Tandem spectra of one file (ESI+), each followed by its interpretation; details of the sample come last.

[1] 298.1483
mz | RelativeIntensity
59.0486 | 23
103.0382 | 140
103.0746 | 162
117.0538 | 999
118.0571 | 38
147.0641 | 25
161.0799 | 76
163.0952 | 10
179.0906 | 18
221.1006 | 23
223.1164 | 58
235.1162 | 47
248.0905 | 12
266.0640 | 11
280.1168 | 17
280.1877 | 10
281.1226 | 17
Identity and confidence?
Tentatively COC(=O)COCCOCCOCCOCC(=O)O (C11H20O8, [M+NH4]+). Confidence 0.57. It comes off at 3.1 min.
Fragment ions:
  m/z 235.1162 C10H19O6+ (CH5NO2 lost)
  m/z 223.1164 C9H19O6+ (C2H5NO2 lost)
  m/z 161.0799 C7H13O4+
  m/z 117.0538 C5H9O3+
  m/z 103.0746 C5H11O2+
  m/z 103.0382 C4H7O3+
Possible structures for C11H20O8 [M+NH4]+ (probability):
  COC(=O)COCCOCCOCCOCC(=O)O: 0.57
  other: 0.43

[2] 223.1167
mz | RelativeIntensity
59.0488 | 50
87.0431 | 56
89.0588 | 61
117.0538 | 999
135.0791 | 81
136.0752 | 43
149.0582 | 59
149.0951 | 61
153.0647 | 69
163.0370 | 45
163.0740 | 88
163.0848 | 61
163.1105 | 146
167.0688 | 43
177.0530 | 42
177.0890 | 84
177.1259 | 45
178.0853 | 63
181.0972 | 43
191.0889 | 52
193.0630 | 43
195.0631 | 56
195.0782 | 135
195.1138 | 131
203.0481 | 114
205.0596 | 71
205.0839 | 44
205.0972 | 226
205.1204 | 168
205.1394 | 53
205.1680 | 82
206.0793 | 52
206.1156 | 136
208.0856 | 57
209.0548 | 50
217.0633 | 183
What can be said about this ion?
Small ions: 153.0647 C7H9N2O2+, 117.0538 C5H9O3+, 89.0588 C4H9O2+, 87.0431 C4H7O2+, 59.0488 C3H7O+. No confident formula. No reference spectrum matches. It comes off at 3.1 min.

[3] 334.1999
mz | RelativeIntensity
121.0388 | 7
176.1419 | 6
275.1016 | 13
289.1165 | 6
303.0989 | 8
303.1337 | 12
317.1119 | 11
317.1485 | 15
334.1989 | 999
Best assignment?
Ion formula C19H28NO4+; adduct and structure open. This scan alone may not settle the call. It comes off at 3.1 min.

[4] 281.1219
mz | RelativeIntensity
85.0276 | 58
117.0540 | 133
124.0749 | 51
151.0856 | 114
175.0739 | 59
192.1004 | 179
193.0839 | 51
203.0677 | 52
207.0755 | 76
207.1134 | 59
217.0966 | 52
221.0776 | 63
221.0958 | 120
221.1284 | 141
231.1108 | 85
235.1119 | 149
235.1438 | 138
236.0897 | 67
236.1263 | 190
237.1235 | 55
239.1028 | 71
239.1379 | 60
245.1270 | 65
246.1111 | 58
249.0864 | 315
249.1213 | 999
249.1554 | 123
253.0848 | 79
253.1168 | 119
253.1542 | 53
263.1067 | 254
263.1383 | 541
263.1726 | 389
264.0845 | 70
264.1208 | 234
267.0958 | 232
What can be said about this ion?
Ion formula C11H21O8+; adduct and structure open. This scan alone may not settle the call. It comes off at 3.1 min.

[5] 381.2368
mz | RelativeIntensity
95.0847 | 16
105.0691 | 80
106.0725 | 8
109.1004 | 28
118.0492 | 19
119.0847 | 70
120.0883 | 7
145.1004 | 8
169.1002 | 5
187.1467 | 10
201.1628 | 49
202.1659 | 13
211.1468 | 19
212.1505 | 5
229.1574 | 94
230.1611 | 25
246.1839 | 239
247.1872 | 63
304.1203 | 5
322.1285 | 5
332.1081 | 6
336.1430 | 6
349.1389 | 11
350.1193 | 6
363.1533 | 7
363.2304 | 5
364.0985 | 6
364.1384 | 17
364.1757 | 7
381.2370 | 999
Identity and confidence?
Small ions: 119.0847 C9H11+, 118.0492 C4H8NO3+, 109.1004 C8H13+, 105.0691 C8H9+, 95.0847 C7H11+. Formula candidates: C20H33N2O5+, score 0.37. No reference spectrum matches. It comes off at 3.2 min.

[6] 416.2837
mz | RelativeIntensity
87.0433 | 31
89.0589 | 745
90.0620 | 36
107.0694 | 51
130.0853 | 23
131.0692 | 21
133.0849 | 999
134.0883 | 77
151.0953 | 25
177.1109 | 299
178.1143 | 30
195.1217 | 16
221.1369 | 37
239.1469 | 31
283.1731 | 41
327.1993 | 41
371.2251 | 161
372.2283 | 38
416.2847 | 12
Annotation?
C18H42NO9+; most likely C18H38O9 as [M+NH4]+. No structure assigned. Class: Organooxygen compounds. Confidence 0.84. It comes off at 3.2 min.
Fragment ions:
  m/z 416.2847 C18H42NO9+ (precursor)
  m/z 371.2251 C16H35O9+ (C2H7N lost)
  m/z 327.1993 C14H31O8+ (C4H11NO lost)
  m/z 283.1731 C12H27O7+
  m/z 177.1109 C8H17O4+
  m/z 133.0849 C6H13O3+
  m/z 107.0694 C4H11O3+
  m/z 89.0589 C4H9O2+
Possible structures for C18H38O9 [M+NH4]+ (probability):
  3,6,9,12,15,18,21,24-octaoxahexacosan-1-ol, CCOCCOCCOCCOCCOCCOCCOCCOCCO: 0.41
  other: 0.59

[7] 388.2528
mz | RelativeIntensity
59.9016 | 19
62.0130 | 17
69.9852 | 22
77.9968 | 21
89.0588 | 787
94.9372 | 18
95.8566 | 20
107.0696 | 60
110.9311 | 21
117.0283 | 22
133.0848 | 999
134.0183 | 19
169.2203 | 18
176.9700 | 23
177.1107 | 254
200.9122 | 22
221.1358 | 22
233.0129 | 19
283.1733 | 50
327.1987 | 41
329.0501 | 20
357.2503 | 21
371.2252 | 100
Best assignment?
[M+NH4]+ of C16H34O9, probably Octaethylene glycol, OCCOCCOCCOCCOCCOCCOCCOCCO. Class: Organooxygen compounds. Confidence 0.89. It comes off at 3.2 min.
Fragment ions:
  m/z 371.2252 C16H35O9+ (NH3 lost)
  m/z 327.1987 C14H31O8+ (*OCCOCCOCCOCCOCCOCCOCCO)
  m/z 283.1733 C12H27O7+ (*OCCOCCOCCOCCOCCOCCO)
  m/z 177.1107 C8H17O4+ (*CCOCCOCCOCCO)
  m/z 133.0848 C6H13O3+ (*CCOCCOCCO)
  m/z 107.0696 C4H11O3+ (*OCCOCCO)
  m/z 89.0588 C4H9O2+ (*CCOCCO)
Possible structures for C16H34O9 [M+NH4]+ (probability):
  Octaethylene glycol, OCCOCCOCCOCCOCCOCCOCCOCCO: 0.89
  other: 0.11

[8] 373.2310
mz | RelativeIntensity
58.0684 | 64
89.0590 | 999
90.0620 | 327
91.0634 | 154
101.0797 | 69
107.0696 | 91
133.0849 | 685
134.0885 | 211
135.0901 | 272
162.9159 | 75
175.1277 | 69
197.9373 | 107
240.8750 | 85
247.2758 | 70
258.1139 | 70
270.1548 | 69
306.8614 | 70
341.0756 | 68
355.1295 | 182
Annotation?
Best ion formula, uncertain: C18H33N2O6+. This scan alone may not settle the call. Confidence 0.79. It comes off at 3.2 min.
Fragment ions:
  m/z 135.0901 C8H11N2+
  m/z 133.0849 C6H13O3+
  m/z 107.0696 C4H11O3+
  m/z 89.0590 C4H9O2+

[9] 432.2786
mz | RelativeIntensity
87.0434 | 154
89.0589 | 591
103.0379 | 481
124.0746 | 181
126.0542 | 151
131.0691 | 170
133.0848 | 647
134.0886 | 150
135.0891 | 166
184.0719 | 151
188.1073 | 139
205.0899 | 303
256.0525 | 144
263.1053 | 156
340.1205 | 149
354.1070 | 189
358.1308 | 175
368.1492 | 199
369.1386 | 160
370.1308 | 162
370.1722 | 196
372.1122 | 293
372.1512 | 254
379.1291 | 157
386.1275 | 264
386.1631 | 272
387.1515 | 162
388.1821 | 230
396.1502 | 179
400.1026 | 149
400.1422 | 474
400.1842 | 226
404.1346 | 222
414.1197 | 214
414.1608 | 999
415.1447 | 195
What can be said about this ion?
Best ion formula, uncertain: C18H42NO10+. This scan alone may not settle the call. It comes off at 3.2 min.

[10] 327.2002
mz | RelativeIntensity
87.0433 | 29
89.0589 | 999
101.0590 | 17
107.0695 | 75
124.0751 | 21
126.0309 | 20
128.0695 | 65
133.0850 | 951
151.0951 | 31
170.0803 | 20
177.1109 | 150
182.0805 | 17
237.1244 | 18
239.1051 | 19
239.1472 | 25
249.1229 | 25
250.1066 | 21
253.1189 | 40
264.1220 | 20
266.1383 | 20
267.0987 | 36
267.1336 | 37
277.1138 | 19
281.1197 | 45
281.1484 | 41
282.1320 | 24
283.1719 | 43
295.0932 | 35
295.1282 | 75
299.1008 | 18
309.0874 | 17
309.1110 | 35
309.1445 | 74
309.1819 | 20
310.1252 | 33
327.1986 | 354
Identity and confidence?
Likely heptaethylene glycol, OCCOCCOCCOCCOCCOCCOCCO or a close isomer (C14H30O8, [M+H]+). Confidence 0.80. It comes off at 3.2 min.
Fragment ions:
  m/z 327.1986 C14H31O8+ (precursor)
  m/z 177.1109 C8H17O4+
  m/z 133.0850 C6H13O3+
  m/z 107.0695 C4H11O3+
  m/z 89.0589 C4H9O2+
Possible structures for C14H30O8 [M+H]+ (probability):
  heptaethylene glycol, OCCOCCOCCOCCOCCOCCOCCO: 0.42
  other: 0.58

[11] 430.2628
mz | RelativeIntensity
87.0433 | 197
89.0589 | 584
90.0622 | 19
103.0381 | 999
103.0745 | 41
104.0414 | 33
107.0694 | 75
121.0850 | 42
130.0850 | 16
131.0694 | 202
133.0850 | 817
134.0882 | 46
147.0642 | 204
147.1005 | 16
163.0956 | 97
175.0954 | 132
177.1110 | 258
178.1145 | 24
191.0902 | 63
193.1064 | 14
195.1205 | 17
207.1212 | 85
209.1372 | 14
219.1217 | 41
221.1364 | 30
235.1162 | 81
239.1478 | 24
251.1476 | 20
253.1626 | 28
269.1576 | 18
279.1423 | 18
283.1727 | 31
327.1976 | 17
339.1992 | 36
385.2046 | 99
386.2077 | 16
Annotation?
Tentatively CCOC(=O)COCCOCCOCCOCCOCCOCCOCCO (C18H36O10, [M+NH4]+). Class: Carboxylic acids and derivatives. Confidence 0.68. It comes off at 3.3 min.
Fragment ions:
  m/z 385.2046 C16H33O10+ (C2H7N lost)
  m/z 235.1162 C10H19O6+
  m/z 219.1217 C10H19O5+
  m/z 207.1212 C9H19O5+
  m/z 191.0902 C8H15O5+
  m/z 177.1110 C8H17O4+
  m/z 175.0954 C8H15O4+
  m/z 163.0956 C7H15O4+
  m/z 147.0642 C6H11O4+
  m/z 133.0850 C6H13O3+
  m/z 131.0694 C6H11O3+
  m/z 121.0850 C5H13O3+
  m/z 107.0694 C4H11O3+
  m/z 103.0745 C5H11O2+
  m/z 103.0381 C4H7O3+
  m/z 89.0589 C4H9O2+
  m/z 87.0433 C4H7O2+
Possible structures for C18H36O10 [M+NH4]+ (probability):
  CCOC(=O)COCCOCCOCCOCCOCCOCCOCCO: 0.68
  COC(=O)CCOCCOCCOCCOCCOCCOCCOCCO: 0.05
  other: 0.27

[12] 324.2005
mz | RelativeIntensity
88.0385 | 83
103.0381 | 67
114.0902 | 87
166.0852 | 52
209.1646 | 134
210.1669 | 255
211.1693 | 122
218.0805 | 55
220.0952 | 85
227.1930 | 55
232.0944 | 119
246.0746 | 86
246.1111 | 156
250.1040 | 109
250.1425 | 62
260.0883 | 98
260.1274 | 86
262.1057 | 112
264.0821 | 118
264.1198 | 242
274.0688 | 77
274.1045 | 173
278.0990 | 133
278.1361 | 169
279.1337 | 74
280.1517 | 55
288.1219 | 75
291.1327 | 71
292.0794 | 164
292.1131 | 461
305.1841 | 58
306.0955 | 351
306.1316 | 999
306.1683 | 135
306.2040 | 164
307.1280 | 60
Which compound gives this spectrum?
Best ion formula, uncertain: C14H30NO7+. This ion alone may not settle the call. It comes off at 3.3 min.

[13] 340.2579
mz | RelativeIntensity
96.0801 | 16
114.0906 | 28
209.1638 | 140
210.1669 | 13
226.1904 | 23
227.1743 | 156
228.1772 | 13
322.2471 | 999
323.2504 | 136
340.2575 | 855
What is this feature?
[M+H]+ of C18H33N3O3, probably O=C1CCCCCNC(=O)CCCCCNC(=O)CCCCCN1. Class: Lactams. Confidence 0.75. It comes off at 3.4 min.
Fragment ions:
  m/z 340.2575 C18H34N3O3+ (precursor)
  m/z 322.2471 C18H32N3O2+ (H2O lost)
  m/z 227.1743 C12H23N2O2+
  m/z 209.1638 C12H21N2O+
Possible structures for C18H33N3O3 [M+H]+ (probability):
  O=C1CCCCCNC(=O)CCCCCNC(=O)CCCCCN1: 0.75
  other: 0.25

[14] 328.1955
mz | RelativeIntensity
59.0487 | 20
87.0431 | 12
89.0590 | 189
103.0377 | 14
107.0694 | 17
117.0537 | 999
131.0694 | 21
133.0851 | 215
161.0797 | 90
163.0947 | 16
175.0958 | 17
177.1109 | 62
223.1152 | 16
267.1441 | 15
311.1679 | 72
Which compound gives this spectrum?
[M+NH4]+ of C13H26O8, probably COC(=O)COCCOCCOCCOCCOCCO. Confidence 0.73. It comes off at 3.4 min.
Fragment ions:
  m/z 311.1679 C13H27O8+ (NH3 lost)
  m/z 177.1109 C8H17O4+ (*CCOCCOCCOCCO)
  m/z 161.0797 C7H13O4+
  m/z 133.0851 C6H13O3+ (*CCOCCOCCO)
  m/z 117.0537 C5H9O3+
  m/z 89.0590 C4H9O2+ (*CCOCCO)
Possible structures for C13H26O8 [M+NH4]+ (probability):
  COC(=O)COCCOCCOCCOCCOCCO: 0.73
  other: 0.27

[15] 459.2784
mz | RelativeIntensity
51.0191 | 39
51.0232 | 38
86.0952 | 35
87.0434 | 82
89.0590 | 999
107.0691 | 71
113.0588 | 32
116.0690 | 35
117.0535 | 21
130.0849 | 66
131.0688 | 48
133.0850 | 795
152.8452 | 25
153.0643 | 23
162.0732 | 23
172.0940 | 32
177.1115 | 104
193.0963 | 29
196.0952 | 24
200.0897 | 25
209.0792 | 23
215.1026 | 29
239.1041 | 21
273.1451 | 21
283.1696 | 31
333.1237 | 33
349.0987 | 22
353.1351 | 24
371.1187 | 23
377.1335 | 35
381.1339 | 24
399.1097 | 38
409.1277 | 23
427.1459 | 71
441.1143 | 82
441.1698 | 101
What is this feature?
Tentatively decaethylene glycol, OCCOCCOCCOCCOCCOCCOCCOCCOCCOCCO (C20H42O11, [M+H]+). Class: Organooxygen compounds. Confidence 0.68. It comes off at 3.4 min.
Fragment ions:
  m/z 177.1115 C8H17O4+
  m/z 133.0850 C6H13O3+
  m/z 131.0688 C6H11O3+
  m/z 107.0691 C4H11O3+
  m/z 89.0590 C4H9O2+
  m/z 87.0434 C4H7O2+
Possible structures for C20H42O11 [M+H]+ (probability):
  decaethylene glycol, OCCOCCOCCOCCOCCOCCOCCOCCOCCOCCO: 0.68
  other: 0.32

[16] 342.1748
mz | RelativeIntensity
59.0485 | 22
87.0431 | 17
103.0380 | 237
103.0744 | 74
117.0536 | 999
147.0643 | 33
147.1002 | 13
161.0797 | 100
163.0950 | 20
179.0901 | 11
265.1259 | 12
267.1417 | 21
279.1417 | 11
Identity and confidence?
Tentatively COC(=O)COCCOCCOCCOCCOCC(=O)O (C13H24O9, [M+NH4]+). Class: Carboxylic acids and derivatives. Confidence 0.59. It comes off at 3.4 min.
Fragment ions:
  m/z 161.0797 C7H13O4+
  m/z 117.0536 C5H9O3+
  m/z 103.0744 C5H11O2+
  m/z 103.0380 C4H7O3+
Possible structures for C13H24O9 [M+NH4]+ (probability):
  COC(=O)COCCOCCOCCOCCOCC(=O)O: 0.59
  other: 0.41

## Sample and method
Source given for the study: environmental samples
MS platform: LTQ Orbitrap Elite
Material: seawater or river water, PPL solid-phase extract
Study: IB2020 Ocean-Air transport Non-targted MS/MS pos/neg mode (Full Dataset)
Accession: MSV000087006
